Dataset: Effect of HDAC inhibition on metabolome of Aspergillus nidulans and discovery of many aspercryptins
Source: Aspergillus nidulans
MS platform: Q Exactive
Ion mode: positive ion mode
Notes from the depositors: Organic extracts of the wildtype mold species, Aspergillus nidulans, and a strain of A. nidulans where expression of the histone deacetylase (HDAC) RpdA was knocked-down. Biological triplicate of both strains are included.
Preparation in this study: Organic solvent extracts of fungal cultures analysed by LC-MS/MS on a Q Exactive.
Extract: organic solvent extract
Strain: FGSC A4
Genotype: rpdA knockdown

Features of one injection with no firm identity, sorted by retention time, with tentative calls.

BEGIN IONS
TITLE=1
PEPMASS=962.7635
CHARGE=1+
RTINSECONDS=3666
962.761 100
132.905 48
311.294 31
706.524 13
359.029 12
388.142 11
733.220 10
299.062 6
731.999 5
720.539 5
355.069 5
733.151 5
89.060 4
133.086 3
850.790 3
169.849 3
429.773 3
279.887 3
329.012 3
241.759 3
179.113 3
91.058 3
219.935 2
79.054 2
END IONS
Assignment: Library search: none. No formula scored well. Small ions: 133.086 C6H13O3+, 89.060 C4H9O2+.

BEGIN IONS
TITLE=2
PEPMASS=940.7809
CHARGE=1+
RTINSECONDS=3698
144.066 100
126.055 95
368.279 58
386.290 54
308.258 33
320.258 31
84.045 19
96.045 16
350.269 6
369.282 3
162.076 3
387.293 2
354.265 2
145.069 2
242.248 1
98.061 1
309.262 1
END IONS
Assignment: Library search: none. No formula scored well. Small ions: 144.066 C6H10NO3+, 96.045 C5H6NO+, 84.045 C4H6NO+. Commonly read as 84.045 (glutamate or glutamine fragment), though other structures fit.

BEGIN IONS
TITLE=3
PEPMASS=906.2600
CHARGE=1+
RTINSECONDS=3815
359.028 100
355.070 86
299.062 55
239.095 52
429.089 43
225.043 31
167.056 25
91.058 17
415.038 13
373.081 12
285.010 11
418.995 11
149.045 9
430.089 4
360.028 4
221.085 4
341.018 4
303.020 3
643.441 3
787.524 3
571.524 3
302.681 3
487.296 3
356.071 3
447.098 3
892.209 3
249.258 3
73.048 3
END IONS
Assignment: Likely siloxane background ion. Estimated probability 0.95.

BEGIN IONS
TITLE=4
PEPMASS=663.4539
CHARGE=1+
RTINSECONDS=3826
495.266 100 C30H40O4P+
551.329 72 C34H48O4P+
607.391 21 C38H56O4P+ loss of C4H8
439.203 10 C26H32O4P+
496.271 5
552.333 4
393.305 1
END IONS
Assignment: [M+H]+ of C42H63O4P; best candidate, uncertain: Tris(2,4-di-tert-butylphenyl)phosphate, CC(C)(C)c1ccc(OP(=O)(Oc2ccc(C(C)(C)C)cc2C(C)(C)C)Oc2ccc(C(C)(C)C)cc2C(C)(C)C)c(C(C)(C)C)c1. Estimated probability 0.55.
Possible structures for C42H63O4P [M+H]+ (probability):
- Tris(2,4-di-tert-butylphenyl)phosphate, CC(C)(C)c1ccc(OP(=O)(Oc2ccc(C(C)(C)C)cc2C(C)(C)C)Oc2ccc(C(C)(C)C)cc2C(C)(C)C)c(C(C)(C)C)c1 (0.55)
- none of these (0.45)

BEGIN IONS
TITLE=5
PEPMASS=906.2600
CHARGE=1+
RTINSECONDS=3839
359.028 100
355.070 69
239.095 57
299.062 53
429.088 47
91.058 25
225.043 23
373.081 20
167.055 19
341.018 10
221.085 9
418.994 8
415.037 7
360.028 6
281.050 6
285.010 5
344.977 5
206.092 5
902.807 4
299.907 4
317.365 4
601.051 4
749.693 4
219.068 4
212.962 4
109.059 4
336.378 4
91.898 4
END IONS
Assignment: Likely siloxane background ion. Estimated probability 0.95.

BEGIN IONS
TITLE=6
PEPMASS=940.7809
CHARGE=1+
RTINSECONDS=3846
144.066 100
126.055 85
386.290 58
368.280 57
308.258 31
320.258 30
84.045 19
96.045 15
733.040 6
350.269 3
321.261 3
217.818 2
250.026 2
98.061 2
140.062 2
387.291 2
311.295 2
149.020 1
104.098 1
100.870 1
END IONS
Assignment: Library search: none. No formula scored well. Small ions: 144.066 C6H10NO3+, 96.045 C5H6NO+, 84.045 C4H6NO+. Commonly read as 84.045 (glutamate or glutamine fragment), though other structures fit.

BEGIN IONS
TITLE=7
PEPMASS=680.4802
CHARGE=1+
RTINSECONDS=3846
551.328 100 C34H48O4P+
607.391 63 C38H56O4P+ loss of C4H11N
495.265 45 C30H40O4P+
663.451 14
552.331 11
608.396 8
496.269 3
678.619 2
333.018 2
372.923 2
354.831 2
107.982 2
52.906 2
74.887 2
51.027 1
53.007 1
53.048 1
END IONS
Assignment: Tentatively Tris(2,4-di-tert-butylphenyl)phosphate, CC(C)(C)c1ccc(OP(=O)(Oc2ccc(C(C)(C)C)cc2C(C)(C)C)Oc2ccc(C(C)(C)C)cc2C(C)(C)C)c(C(C)(C)C)c1 or a related isomer (C42H63O4P, [M+NH4]+). Estimated probability 0.61.
Possible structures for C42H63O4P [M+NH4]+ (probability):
- Tris(2,4-di-tert-butylphenyl)phosphate, CC(C)(C)c1ccc(OP(=O)(Oc2ccc(C(C)(C)C)cc2C(C)(C)C)Oc2ccc(C(C)(C)C)cc2C(C)(C)C)c(C(C)(C)C)c1 (0.31)
- none of these (0.69)

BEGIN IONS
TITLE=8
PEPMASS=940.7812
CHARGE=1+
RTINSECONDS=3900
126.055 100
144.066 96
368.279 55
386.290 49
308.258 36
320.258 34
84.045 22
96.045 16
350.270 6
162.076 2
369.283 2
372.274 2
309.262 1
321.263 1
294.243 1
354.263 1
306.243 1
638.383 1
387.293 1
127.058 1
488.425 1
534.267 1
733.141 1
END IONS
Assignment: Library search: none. No formula scored well. Small ions: 144.066 C6H10NO3+, 96.045 C5H6NO+, 84.045 C4H6NO+. Commonly read as 84.045 (glutamate or glutamine fragment), though other structures fit.

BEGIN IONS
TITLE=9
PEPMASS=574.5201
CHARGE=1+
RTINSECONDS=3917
276.268 100 C19H34N+
280.263 65 C18H34NO+
538.499 25 C37H64NO+ loss of 2 H2O
299.110 22
556.509 22 C37H66NO2+ loss of H2O
510.503 16 C36H64N+ loss of CH2O2 + H2O
259.242 15 C19H31+
376.321 14 C24H42NO2+
526.500 12 C36H64NO+ loss of CH4O2
294.279 11 C19H36NO+
81.070 11 C6H9+
263.237 9 C18H31O+
277.272 8
97.102 7 C7H13+
123.117 7 C9H15+
109.102 7 C8H13+
133.101 7 C10H13+
346.311 6 C23H40NO+
135.117 4
358.311 3
83.086 3
105.070 3
95.086 3
147.117 3
281.267 3
119.086 3
121.102 3
107.086 2
END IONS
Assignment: Likely the lipid Cer 37:4;O2 (C37H67NO3, [M+H]+). Estimated probability 0.76.

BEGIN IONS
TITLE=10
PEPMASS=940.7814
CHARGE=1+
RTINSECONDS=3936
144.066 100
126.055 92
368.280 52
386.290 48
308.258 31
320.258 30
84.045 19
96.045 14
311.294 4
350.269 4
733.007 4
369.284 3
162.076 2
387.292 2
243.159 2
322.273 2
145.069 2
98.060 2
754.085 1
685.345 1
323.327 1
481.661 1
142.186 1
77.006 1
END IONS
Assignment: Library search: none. No formula scored well. Small ions: 144.066 C6H10NO3+, 96.045 C5H6NO+, 84.045 C4H6NO+. Commonly read as 84.045 (glutamate or glutamine fragment), though other structures fit.

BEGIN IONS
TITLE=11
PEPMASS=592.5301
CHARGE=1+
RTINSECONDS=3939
276.269 100 C19H34N+
280.263 75 C18H34NO+
538.499 31 C37H64NO+ loss of 3 H2O
376.321 25 C24H42NO2+
556.509 22 C37H66NO2+ loss of 2 H2O
259.242 20 C19H31+
510.503 17 C36H64N+ loss of CH6O4
526.499 15 C36H64NO+ loss of CH6O3
294.279 11 C19H36NO+
81.070 11 C6H9+
263.237 9 C18H31O+
147.117 8 C11H15+
95.086 8 C7H11+
133.101 8 C10H13+
119.086 6 C9H11+
97.102 6 C7H13+
109.101 5 C8H13+
346.310 5 C23H40NO+
394.331 5 C24H44NO3+
277.272 5
105.070 4 C8H9+
135.117 4 C10H15+
56.050 4 C3H6N+
83.086 4
161.132 4
358.310 3
277.252 3
247.243 3
END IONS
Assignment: Ion formula probably C37H70NO4+. Estimated probability 0.81.

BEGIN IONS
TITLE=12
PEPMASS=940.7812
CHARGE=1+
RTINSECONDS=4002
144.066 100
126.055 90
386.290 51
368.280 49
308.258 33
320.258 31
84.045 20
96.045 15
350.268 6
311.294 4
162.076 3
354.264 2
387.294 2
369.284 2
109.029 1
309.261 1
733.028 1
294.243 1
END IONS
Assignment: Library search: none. No formula scored well. Small ions: 144.066 C6H10NO3+, 96.045 C5H6NO+, 84.045 C4H6NO+. Commonly read as 84.045 (glutamate or glutamine fragment), though other structures fit.

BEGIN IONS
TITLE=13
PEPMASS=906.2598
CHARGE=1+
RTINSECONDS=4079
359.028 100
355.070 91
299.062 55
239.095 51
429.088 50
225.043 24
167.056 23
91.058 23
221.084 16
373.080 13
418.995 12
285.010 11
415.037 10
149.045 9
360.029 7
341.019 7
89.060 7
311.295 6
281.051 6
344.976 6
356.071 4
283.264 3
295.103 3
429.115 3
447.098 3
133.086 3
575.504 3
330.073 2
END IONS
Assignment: Likely siloxane background ion. Estimated probability 0.95.

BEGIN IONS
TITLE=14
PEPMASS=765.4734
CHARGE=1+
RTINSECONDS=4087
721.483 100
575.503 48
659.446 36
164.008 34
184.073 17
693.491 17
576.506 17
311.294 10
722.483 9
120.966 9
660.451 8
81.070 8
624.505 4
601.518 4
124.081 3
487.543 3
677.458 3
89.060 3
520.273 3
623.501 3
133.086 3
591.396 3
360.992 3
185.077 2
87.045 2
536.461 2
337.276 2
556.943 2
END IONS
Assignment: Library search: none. No formula scored well. Precursor loses CO2 to 721.483. Small ions: 81.070 C6H9+.

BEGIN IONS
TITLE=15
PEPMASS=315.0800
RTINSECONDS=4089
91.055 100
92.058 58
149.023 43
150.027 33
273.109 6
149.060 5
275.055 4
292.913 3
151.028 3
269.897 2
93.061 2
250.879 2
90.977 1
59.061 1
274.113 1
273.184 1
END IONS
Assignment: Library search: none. Ranked ion formulas (unconfirmed): C10H16N2NaO8+ (score 0.39, explains 68%). Small ions: 91.055 C7H7+. Commonly read as 91.055 (benzyl or tropylium), though other structures fit.

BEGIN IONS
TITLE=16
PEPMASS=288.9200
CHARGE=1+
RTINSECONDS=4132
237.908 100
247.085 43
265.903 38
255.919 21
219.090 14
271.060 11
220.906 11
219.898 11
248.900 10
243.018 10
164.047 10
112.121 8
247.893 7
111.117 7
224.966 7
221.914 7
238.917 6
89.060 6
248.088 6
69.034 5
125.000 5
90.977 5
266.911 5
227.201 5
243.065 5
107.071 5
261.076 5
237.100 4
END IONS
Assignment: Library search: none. No formula scored well. Small ions: 69.034 C4H5O+.

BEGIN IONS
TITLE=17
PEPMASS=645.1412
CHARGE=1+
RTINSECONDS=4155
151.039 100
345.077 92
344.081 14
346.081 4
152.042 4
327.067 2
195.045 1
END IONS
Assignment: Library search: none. No formula scored well.

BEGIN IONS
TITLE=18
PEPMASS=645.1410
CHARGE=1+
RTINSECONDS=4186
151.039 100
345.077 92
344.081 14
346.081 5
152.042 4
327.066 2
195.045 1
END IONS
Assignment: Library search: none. No formula scored well.

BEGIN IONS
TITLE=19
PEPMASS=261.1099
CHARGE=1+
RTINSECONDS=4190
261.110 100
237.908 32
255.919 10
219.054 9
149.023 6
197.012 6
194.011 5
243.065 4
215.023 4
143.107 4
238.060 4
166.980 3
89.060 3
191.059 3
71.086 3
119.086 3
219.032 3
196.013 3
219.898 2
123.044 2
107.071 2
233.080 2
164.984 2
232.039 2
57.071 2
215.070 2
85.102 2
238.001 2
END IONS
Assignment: The ion is C13H18NaO4+. This ion alone may not settle the call.
